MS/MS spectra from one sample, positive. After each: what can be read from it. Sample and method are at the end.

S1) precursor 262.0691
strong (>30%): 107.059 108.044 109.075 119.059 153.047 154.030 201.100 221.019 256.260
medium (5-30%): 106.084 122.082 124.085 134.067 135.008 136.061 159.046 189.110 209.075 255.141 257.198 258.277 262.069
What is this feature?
Fragments with one fitting formula: 124.085 C6H10N3+, 119.059 C7H7N2+, 109.075 C6H9N2+, 108.044 C6H6NO+, 107.059 C6H7N2+. No confident formula. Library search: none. RT 21.6 min. Collision energy 18.5.

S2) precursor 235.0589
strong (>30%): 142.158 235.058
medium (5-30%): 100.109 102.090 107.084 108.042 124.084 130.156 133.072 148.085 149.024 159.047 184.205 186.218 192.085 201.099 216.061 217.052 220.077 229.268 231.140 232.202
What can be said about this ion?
No confident formula. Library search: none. RT 21.6 min. Collision energy 16.

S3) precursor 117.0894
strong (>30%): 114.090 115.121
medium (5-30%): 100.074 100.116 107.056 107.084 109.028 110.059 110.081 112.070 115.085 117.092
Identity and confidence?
No confident formula. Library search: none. RT 21.6 min. Collision energy 6.9.

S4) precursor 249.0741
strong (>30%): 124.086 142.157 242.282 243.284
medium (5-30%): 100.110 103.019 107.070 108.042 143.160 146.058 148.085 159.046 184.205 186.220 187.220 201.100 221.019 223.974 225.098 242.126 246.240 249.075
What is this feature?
Fragments with one fitting formula: 124.086 C6H10N3+, 107.070 C4H11O3+. No confident formula. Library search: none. RT 21.6 min. Collision energy 17.

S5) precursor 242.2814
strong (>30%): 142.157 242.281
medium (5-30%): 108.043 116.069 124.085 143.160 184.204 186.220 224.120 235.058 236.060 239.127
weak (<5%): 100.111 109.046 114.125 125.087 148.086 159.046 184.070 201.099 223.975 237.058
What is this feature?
Best ion formula, uncertain: C16H36N+. RT 21.6 min. Collision energy 17.

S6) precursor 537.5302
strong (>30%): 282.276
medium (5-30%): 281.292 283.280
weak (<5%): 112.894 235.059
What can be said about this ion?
Tentatively N-[2-(hexadecanoylamino)ethyl]hexadecanamide, CCCCCCCCCCCCCCCC(=O)NCCNC(=O)CCCCCCCCCCCCCCC or a related isomer (C34H68N2O2, [M+H]+). A better scan would help confirm this. Estimated probability 0.61. RT 21.6 min. Collision energy 41.
Assigned peaks: 281.292: C18H37N2+; 282.276: C18H36NO+
Chance of each structure for C34H68N2O2 [M+H]+: N-[2-(hexadecanoylamino)ethyl]hexadecanamide, CCCCCCCCCCCCCCCC(=O)NCCNC(=O)CCCCCCCCCCCCCCC: 0.61; 2-hexyl-N-[2-(2-hexyldecanoylamino)ethyl]decanamide, CCCCCCCCC(CCCCCC)C(=O)NCCNC(=O)C(CCCCCC)CCCCCCCC: 0.03; something else: 0.36

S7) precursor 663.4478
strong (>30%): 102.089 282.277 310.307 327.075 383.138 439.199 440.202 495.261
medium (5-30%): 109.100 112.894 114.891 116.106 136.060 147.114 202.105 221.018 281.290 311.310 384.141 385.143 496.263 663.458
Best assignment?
Tentatively Tris(2,4-di-tert-butylphenyl)phosphate, CC(C)(C)c1ccc(OP(=O)(Oc2ccc(C(C)(C)C)cc2C(C)(C)C)Oc2ccc(C(C)(C)C)cc2C(C)(C)C)c(C(C)(C)C)c1 or a related isomer (C42H63O4P, [M+H]+). RT 21.7 min. Collision energy 51.

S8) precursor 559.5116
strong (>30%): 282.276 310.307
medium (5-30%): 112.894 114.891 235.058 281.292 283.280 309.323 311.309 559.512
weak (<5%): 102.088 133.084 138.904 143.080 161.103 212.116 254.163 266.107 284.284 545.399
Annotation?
C34H68N2NaO2+; most likely C34H68N2O2 as [M+Na]+. No structure assigned. This ion alone may not settle the call. Estimated probability 0.88. RT 21.7 min. Collision energy 42.3.
Assigned peaks: 143.080: C6H11N2O2+; 161.103: C8H14N2Na+; 281.292: C18H37N2+; 282.276: C18H36NO+; 309.323: C20H41N2+; 310.307: C20H40NO+; 559.512: C34H68N2NaO2+ precursor

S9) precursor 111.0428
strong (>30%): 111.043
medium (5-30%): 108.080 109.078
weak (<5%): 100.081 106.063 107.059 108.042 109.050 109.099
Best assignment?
No confident formula. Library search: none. RT 21.7 min. Collision energy 6.

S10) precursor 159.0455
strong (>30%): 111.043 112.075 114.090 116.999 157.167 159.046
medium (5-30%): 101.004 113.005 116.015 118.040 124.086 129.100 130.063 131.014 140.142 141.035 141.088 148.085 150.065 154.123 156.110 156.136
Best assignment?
Losses from the precursor: C2H4 to 131.014, C3H6 to 116.999, C2H6O to 113.005, CH4S to 111.043. No confident formula. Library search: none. RT 21.7 min. Collision energy 10.

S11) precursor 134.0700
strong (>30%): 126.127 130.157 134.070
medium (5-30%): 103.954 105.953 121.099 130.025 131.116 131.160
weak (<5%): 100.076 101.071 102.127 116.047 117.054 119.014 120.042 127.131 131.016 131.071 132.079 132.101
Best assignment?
Best ion formula, uncertain: C7H8N3+. This spectrum alone may not be enough to confirm it. Some main peaks are unassigned, so the spectrum may be mixed. RT 21.7 min. Collision energy 8.

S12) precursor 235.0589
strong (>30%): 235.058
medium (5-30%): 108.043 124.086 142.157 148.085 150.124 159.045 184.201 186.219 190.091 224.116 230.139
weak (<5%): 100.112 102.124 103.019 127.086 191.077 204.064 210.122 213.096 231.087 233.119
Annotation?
Losses from the precursor: C5H8O4 to 103.019. No confident formula. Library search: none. RT 21.8 min. Collision energy 16.

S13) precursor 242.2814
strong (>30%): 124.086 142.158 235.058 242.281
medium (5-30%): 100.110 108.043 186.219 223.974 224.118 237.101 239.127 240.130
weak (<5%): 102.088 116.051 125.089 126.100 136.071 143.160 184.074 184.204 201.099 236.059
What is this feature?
Best ion formula, uncertain: C16H36N+. RT 21.8 min. Collision energy 17.

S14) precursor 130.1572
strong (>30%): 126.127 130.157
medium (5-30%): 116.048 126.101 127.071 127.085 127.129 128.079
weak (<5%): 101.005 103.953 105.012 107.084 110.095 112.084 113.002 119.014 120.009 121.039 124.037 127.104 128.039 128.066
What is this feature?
No confident formula. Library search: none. RT 21.8 min. Collision energy 8.

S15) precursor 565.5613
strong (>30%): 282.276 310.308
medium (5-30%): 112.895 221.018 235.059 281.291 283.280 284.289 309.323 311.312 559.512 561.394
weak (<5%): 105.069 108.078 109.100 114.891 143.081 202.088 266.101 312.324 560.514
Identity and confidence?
Tentatively N-[2-(hexadecanoylamino)ethyl]octadecanamide, CCCCCCCCCCCCCCCCCC(=O)NCCNC(=O)CCCCCCCCCCCCCCC or a related isomer (C36H72N2O2, [M+H]+). Estimated probability 0.64. RT 21.8 min. Collision energy 43.
Assigned peaks: 143.081: C6H11N2O2+; 281.291: C18H37N2+; 282.276: C18H36NO+; 309.323: C20H41N2+; 310.308: C20H40NO+
Chance of each structure for C36H72N2O2 [M+H]+: N-[2-(hexadecanoylamino)ethyl]octadecanamide, CCCCCCCCCCCCCCCCCC(=O)NCCNC(=O)CCCCCCCCCCCCCCC: 0.64; something else: 0.36

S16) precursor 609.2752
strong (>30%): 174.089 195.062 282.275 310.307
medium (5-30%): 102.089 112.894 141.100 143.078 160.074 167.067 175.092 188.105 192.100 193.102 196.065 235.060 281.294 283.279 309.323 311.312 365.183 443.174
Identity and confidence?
Composition C33H41N2O9+; not identified further. A better scan would help confirm this. RT 21.8 min. Collision energy 46.

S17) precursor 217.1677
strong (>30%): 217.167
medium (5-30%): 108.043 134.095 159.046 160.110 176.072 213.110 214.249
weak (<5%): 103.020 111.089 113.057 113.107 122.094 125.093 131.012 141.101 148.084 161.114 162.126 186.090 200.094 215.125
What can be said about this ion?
Best ion formula, uncertain: C14H21N2+. This spectrum alone may not be enough to confirm it. RT 21.8 min. Collision energy 15.

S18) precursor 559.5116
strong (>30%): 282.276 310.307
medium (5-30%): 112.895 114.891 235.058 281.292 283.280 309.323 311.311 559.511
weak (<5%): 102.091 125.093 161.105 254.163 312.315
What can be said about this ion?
C34H68N2NaO2+; most likely C34H68N2O2 as [M+Na]+. No structure assigned. This ion alone may not settle the call. Estimated probability 0.87. RT 21.9 min. Collision energy 42.3.
Assigned peaks: 281.292: C18H37N2+; 282.276: C18H36NO+; 309.323: C20H41N2+; 310.307: C20H40NO+; 559.511: C34H68N2NaO2+ precursor

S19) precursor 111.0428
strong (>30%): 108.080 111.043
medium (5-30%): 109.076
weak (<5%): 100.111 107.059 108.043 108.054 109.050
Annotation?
No confident formula. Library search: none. RT 21.9 min. Collision energy 6.

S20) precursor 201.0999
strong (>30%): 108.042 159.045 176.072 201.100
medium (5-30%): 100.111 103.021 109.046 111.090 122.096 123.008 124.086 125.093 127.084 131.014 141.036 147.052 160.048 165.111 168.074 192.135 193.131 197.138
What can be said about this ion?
Best ion formula, uncertain: C12H13N2O+. This spectrum alone may not be enough to confirm it. Some main peaks are unassigned, so the spectrum may be mixed. RT 21.9 min. Collision energy 14.

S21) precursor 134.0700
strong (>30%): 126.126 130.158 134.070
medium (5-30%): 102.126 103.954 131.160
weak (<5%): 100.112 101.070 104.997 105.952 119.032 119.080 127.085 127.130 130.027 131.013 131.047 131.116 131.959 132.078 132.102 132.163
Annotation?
No confident formula. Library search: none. RT 21.9 min. Collision energy 8.

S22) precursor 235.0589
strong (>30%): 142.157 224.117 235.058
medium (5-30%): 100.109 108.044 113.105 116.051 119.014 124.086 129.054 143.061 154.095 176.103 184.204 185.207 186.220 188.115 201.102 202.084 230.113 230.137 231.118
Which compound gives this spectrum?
Fragments with one fitting formula: 129.054 C6H9O3+. No confident formula. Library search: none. RT 22.0 min. Collision energy 16.

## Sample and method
Source: Homo sapiens
Mass spectrometer: Agilent 6550 QTOF
Run details: material: follicular fluid; method: HILIC positive mode; fertility status: Control; sample source: Follicular fluid
Title: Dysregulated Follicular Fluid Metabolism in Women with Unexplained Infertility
